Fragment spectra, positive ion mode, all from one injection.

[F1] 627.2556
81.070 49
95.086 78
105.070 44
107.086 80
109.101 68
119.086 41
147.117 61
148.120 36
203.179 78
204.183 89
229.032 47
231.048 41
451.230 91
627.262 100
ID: Small ions: 147.117 C11H15+, 119.086 C9H11+, 109.101 C8H13+, 107.086 C8H11+, 105.070 C8H9+, 95.086 C7H11+, 81.070 C6H9+. No confident formula. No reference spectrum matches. Eluted at 231 s.

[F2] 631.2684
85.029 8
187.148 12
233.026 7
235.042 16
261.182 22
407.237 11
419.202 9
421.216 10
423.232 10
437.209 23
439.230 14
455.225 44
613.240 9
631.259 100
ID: Small ions: 85.029 C4H5O2+. No confident formula. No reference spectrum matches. Eluted at 231 s.

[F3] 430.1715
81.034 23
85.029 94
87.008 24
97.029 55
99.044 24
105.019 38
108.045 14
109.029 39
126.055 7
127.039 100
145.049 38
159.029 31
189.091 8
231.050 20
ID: Tentatively C=CCc1ccc(OC2OC(COC(=O)CC(=O)O)C(O)C(O)C2O)c(OC)c1 or a related isomer (C19H24O10, [M+NH4]+). Eluted at 234 s.
Chance of each structure for C19H24O10 [M+NH4]+: C=CCc1ccc(OC2OC(COC(=O)CC(=O)O)C(O)C(O)C2O)c(OC)c1 0.26 | none of these 0.74
Peak formulas, by exact mass: 231.050 C9H11O7+ | 189.091 C12H13O2+ | 159.029 C6H7O5+ | 145.049 C6H9O4+ | 127.039 C6H7O3+ | 109.029 C6H5O2+ | 105.019 C3H5O4+ | 99.044 C5H7O2+ | 97.029 C5H5O2+ | 87.008 C3H3O3+ | 85.029 C4H5O2+ | 81.034 C5H5O+

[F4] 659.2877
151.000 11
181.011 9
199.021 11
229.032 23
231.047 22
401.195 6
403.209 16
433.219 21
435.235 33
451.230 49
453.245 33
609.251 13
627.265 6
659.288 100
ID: Ion formula probably C29H48NaO15+. Eluted at 236 s.
Peak formulas, by exact mass: 659.288 precursor | 627.265 C28H44NaO14+ loss of CH4O | 453.245 C22H38NaO8+ | 451.230 C22H36NaO8+ | 435.235 C22H36NaO7+ | 433.219 C22H34NaO7+ | 403.209 C21H32NaO6+ | 401.195 C21H30NaO6+ | 231.047 C7H12NaO7+ | 229.032 C7H10NaO7+ | 199.021 C6H8NaO6+ | 181.011 C6H6NaO5+ | 151.000 C5H4NaO4+

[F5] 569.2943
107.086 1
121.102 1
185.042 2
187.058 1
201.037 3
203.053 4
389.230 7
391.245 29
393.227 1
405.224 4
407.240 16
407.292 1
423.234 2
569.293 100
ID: C27H46NaO11+; most likely C27H46O11 as [M+Na]+. No structure assigned. Eluted at 237 s.
Peak formulas, by exact mass: 569.293 precursor | 423.234 C21H36NaO7+ | 407.240 C21H36NaO6+ | 405.224 C21H34NaO6+ | 391.245 C21H36NaO5+ | 389.230 C21H34NaO5+ | 203.053 C6H12NaO6+ | 201.037 C6H10NaO6+ | 185.042 C6H10NaO5+

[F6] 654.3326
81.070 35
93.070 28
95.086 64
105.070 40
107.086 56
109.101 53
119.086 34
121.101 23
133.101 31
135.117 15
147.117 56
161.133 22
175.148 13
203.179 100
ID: C29H52NO15+; most likely C29H48O15 as [M+NH4]+. No structure assigned. Eluted at 238 s.
Peak formulas, by exact mass: 203.179 C15H23+ | 175.148 C13H19+ | 161.133 C12H17+ | 147.117 C11H15+ | 135.117 C10H15+ | 133.101 C10H13+ | 121.101 C9H13+ | 119.086 C9H11+ | 109.101 C8H13+ | 107.086 C8H11+ | 105.070 C8H9+ | 95.086 C7H11+ | 93.070 C7H9+ | 81.070 C6H9+

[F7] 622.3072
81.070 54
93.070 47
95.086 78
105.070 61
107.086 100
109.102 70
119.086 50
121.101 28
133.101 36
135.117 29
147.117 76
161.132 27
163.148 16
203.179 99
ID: Ion formula probably C28H48NO14+. Eluted at 240 s.
Peak formulas, by exact mass: 203.179 C15H23+ | 163.148 C12H19+ | 161.132 C12H17+ | 147.117 C11H15+ | 135.117 C10H15+ | 133.101 C10H13+ | 121.101 C9H13+ | 119.086 C9H11+ | 109.102 C8H13+ | 107.086 C8H11+ | 105.070 C8H9+ | 95.086 C7H11+ | 93.070 C7H9+ | 81.070 C6H9+

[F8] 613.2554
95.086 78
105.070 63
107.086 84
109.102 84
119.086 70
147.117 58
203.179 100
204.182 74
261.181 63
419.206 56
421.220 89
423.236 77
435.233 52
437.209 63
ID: Small ions: 147.117 C11H15+, 119.086 C9H11+, 109.102 C8H13+, 107.086 C8H11+, 105.070 C8H9+, 95.086 C7H11+. Tentative formulas, best first: C23H41N4O15+ 0.22. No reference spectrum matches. Eluted at 240 s.

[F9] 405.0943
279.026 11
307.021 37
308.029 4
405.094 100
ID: C21H18NaO7+; most likely C21H18O7 as [M+Na]+. No structure assigned. Eluted at 240 s.
Peak formulas, by exact mass: 405.094 precursor | 308.029 C15H9NaO6+• | 307.021 C15H8NaO6+ loss of C6H10O | 279.026 C14H8NaO5+

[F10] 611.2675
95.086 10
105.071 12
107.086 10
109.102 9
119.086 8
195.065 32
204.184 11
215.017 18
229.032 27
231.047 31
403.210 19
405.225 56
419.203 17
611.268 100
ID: Small ions: 119.086 C9H11+, 109.102 C8H13+, 107.086 C8H11+. No confident formula. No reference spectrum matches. Eluted at 243 s.

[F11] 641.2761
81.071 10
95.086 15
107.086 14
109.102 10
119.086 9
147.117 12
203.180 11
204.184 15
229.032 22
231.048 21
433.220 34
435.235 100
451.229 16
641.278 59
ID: Ion formula probably C29H46NaO14+. Eluted at 243 s.
Peak formulas, by exact mass: 641.278 precursor | 451.229 C22H36NaO8+ | 435.235 C22H36NaO7+ | 433.220 C22H34NaO7+ | 231.048 C7H12NaO7+ | 229.032 C7H10NaO7+ | 203.180 C15H23+ | 147.117 C11H15+ | 119.086 C9H11+ | 109.102 C8H13+ | 107.086 C8H11+ | 95.086 C7H11+ | 81.071 C6H9+

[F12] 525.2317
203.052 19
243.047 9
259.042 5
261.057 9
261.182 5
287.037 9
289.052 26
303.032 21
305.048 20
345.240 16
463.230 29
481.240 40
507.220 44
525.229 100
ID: C24H38NaO11+; most likely C24H38O11 as [M+Na]+. No structure assigned. Eluted at 248 s.
Peak formulas, by exact mass: 525.229 precursor | 507.220 C24H36NaO10+ loss of H2O | 481.240 C23H38NaO9+ loss of CO2 | 463.230 C23H36NaO8+ loss of CH2O3 | 345.240 C20H34NaO3+ | 305.048 C9H14NaO10+ | 303.032 C9H12NaO10+ | 289.052 C9H14NaO9+ | 287.037 C9H12NaO9+ | 261.182 C15H26NaO2+ | 261.057 C8H14NaO8+ | 259.042 C8H12NaO8+ | 243.047 C8H12NaO7+ | 203.052 C6H12NaO6+

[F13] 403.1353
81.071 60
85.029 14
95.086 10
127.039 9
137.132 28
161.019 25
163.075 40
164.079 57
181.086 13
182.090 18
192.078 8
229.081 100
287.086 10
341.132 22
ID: Small ions: 137.132 C10H17+, 127.039 C6H7O3+, 95.086 C7H11+, 85.029 C4H5O2+, 81.071 C6H9+. No confident formula. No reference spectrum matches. Eluted at 252 s.

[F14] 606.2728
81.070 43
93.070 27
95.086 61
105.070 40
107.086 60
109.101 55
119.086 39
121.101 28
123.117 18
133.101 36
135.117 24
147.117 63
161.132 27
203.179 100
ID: C27H44NO14+; most likely C27H40O14 as [M+NH4]+. No structure assigned. Eluted at 254 s.
Peak formulas, by exact mass: 203.179 C15H23+ | 161.132 C12H17+ | 147.117 C11H15+ | 135.117 C10H15+ | 133.101 C10H13+ | 123.117 C9H15+ | 121.101 C9H13+ | 119.086 C9H11+ | 109.101 C8H13+ | 107.086 C8H11+ | 105.070 C8H9+ | 95.086 C7H11+ | 93.070 C7H9+ | 81.070 C6H9+

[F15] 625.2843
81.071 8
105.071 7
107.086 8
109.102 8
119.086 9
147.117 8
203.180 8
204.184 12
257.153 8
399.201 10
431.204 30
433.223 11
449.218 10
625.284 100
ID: Small ions: 147.117 C11H15+, 119.086 C9H11+, 107.086 C8H11+, 105.071 C8H9+. No confident formula. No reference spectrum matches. Eluted at 255 s.

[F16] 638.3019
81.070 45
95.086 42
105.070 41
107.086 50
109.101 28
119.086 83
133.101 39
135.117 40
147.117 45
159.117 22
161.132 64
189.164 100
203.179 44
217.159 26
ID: C28H48NO15+; most likely C28H44O15 as [M+NH4]+. No structure assigned. Eluted at 255 s.
Peak formulas, by exact mass: 217.159 C15H21O+ | 203.179 C15H23+ | 189.164 C14H21+ | 161.132 C12H17+ | 159.117 C12H15+ | 147.117 C11H15+ | 135.117 C10H15+ | 133.101 C10H13+ | 119.086 C9H11+ | 109.101 C8H13+ | 107.086 C8H11+ | 105.070 C8H9+ | 95.086 C7H11+ | 81.070 C6H9+

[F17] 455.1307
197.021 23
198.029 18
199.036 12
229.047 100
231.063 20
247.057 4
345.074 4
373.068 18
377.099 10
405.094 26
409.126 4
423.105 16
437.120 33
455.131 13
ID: Ion formula probably C22H24NaO9+. Eluted at 256 s.
Peak formulas, by exact mass: 455.131 precursor | 437.120 C22H22NaO8+ loss of H2O | 423.105 C21H20NaO8+ loss of CH4O | 377.099 C20H18NaO6+ loss of C2H6O3 | 231.063 C11H12NaO4+ | 229.047 C11H10NaO4+ | 199.036 C10H8NaO3+ | 198.029 C10H7NaO3+• | 197.021 C10H6NaO3+

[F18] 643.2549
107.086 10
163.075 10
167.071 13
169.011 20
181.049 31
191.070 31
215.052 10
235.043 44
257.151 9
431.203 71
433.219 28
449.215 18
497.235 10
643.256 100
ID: Ion formula probably C28H44NaO15+. Another ion of the same compound would help confirm this. Eluted at 257 s.
Peak formulas, by exact mass: 643.256 precursor | 497.235 C23H38NaO10+ | 449.215 C22H34NaO8+ | 433.219 C22H34NaO7+ | 431.203 C22H32NaO7+ | 257.151 C15H22NaO2+ | 235.043 C6H12NaO8+ | 215.052 C7H12NaO6+ | 191.070 C11H11O3+ | 181.049 C9H9O4+ | 169.011 C5H6NaO5+ | 167.071 C9H11O3+ | 163.075 C10H11O2+ | 107.086 C8H11+

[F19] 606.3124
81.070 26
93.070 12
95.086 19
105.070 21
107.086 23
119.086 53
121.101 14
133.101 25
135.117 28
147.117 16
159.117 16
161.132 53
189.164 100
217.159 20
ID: Ion formula probably C28H48NO13+. Eluted at 260 s.
Peak formulas, by exact mass: 217.159 C15H21O+ | 189.164 C14H21+ | 161.132 C12H17+ | 159.117 C12H15+ | 147.117 C11H15+ | 135.117 C10H15+ | 133.101 C10H13+ | 121.101 C9H13+ | 119.086 C9H11+ | 107.086 C8H11+ | 105.070 C8H9+ | 95.086 C7H11+ | 93.070 C7H9+ | 81.070 C6H9+

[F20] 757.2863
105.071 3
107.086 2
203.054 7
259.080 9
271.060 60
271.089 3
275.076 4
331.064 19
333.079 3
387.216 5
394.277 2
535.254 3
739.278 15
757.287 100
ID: C33H50NaO18+; most likely C33H50O18 as [M+Na]+. No structure assigned. This scan alone may not settle the call. Eluted at 261 s.
Peak formulas, by exact mass: 757.287 precursor | 739.278 C33H48NaO17+ loss of H2O | 333.079 C11H18NaO10+ | 331.064 C11H16NaO10+ | 275.076 C11H15O8+ | 271.060 C15H11O5+ | 259.080 C9H16NaO7+ | 105.071 C8H9+

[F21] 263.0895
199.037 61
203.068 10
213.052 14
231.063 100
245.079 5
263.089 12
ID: Ion formula probably C12H16NaO5+. Another ion of the same compound would help confirm this. Eluted at 262 s.
Peak formulas, by exact mass: 263.089 precursor | 245.079 C12H14NaO4+ loss of H2O | 231.063 C11H12NaO4+ loss of CH4O | 203.068 C10H12NaO3+ loss of C2H4O2

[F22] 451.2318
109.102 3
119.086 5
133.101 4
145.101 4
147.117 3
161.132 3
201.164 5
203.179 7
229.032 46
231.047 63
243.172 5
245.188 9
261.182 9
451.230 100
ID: C22H36NaO8+; most likely C22H36O8 as [M+Na]+. No structure assigned. Eluted at 263 s.
Peak formulas, by exact mass: 451.230 precursor | 261.182 C15H26NaO2+ | 245.188 C15H26NaO+ | 243.172 C15H24NaO+ | 231.047 C7H12NaO7+ | 229.032 C7H10NaO7+ | 203.179 C15H23+ | 201.164 C15H21+ | 161.132 C12H17+ | 147.117 C11H15+ | 145.101 C11H13+ | 133.101 C10H13+ | 119.086 C9H11+ | 109.102 C8H13+

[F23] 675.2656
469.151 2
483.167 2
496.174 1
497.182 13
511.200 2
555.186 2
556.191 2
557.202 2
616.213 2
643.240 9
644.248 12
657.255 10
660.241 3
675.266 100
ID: Ion formula probably C35H39N4O10+. Likely class: Tetrapyrroles and derivatives. This scan alone may not settle the call. Eluted at 265 s.
Peak formulas, by exact mass: 675.266 precursor | 660.241 C34H36N4O10+• | 657.255 C35H37N4O9+ loss of H2O | 644.248 C34H36N4O9+• | 643.240 C34H35N4O9+ loss of CH4O | 557.202 C30H29N4O7+ | 555.186 C30H27N4O7+ | 511.200 C31H29NO6+•

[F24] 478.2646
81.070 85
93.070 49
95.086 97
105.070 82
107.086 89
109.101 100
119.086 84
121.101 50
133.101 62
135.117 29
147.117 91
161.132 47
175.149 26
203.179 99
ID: Ion formula probably C22H40NO10+. Eluted at 268 s.
Peak formulas, by exact mass: 203.179 C15H23+ | 175.149 C13H19+ | 161.132 C12H17+ | 147.117 C11H15+ | 135.117 C10H15+ | 133.101 C10H13+ | 121.101 C9H13+ | 119.086 C9H11+ | 109.101 C8H13+ | 107.086 C8H11+ | 105.070 C8H9+ | 95.086 C7H11+ | 93.070 C7H9+ | 81.070 C6H9+

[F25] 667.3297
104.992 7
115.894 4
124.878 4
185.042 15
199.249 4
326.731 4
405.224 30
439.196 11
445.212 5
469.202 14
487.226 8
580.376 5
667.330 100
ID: C32H52NaO13+; most likely C32H52O13 as [M+Na]+. No structure assigned. This scan alone may not settle the call. Eluted at 271 s.
Peak formulas, by exact mass: 667.330 precursor | 405.224 C21H34NaO6+ | 185.042 C6H10NaO5+

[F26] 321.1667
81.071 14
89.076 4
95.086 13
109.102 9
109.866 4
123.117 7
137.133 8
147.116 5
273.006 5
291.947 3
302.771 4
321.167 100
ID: Ion formula probably C16H26NaO5+. Another ion of the same compound would help confirm this. Eluted at 272 s.
Peak formulas, by exact mass: 321.167 precursor | 147.116 C11H15+ | 137.133 C10H17+ | 123.117 C9H15+ | 109.102 C8H13+ | 95.086 C7H11+ | 81.071 C6H9+

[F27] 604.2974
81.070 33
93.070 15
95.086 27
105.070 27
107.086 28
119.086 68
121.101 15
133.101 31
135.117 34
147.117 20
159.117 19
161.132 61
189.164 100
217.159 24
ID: Ion formula probably C28H46NO13+. Another ion of the same compound would help confirm this. Eluted at 272 s.
Peak formulas, by exact mass: 217.159 C15H21O+ | 189.164 C14H21+ | 161.132 C12H17+ | 159.117 C12H15+ | 147.117 C11H15+ | 135.117 C10H15+ | 133.101 C10H13+ | 121.101 C9H13+ | 119.086 C9H11+ | 107.086 C8H11+ | 105.070 C8H9+ | 95.086 C7H11+ | 93.070 C7H9+ | 81.070 C6H9+

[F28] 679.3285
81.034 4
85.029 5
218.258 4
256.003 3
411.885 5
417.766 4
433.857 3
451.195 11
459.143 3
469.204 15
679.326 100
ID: Small ions: 85.029 C4H5O2+, 81.034 C5H5O+. No confident formula. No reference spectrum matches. Eluted at 274 s.

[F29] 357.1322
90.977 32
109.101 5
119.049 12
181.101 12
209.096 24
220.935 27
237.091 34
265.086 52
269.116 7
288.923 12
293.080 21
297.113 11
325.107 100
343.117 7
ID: C20H21O6+; most likely C20H20O6 as [M+H]+. No structure assigned. Eluted at 275 s.
Peak formulas, by exact mass: 343.117 C19H19O6+ loss of CH2 | 325.107 C19H17O5+ loss of CH4O | 297.113 C18H17O4+ loss of C2H4O2 | 293.080 C18H13O4+ loss of C2H8O2 | 265.086 C17H13O3+ loss of C3H8O3 | 237.091 C16H13O2+ | 209.096 C15H13O+ | 181.101 C14H13+ | 119.049 C8H7O+ | 109.101 C8H13+

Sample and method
Organism: Stachytarpheta cayennensis
Mass spectrometer: Q Exactive
Method: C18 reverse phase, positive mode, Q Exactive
Material: plant
Latitude and longitude as deposited: 21.64 N, 158.05 W
Extract: methanol-water (4:1)
Study: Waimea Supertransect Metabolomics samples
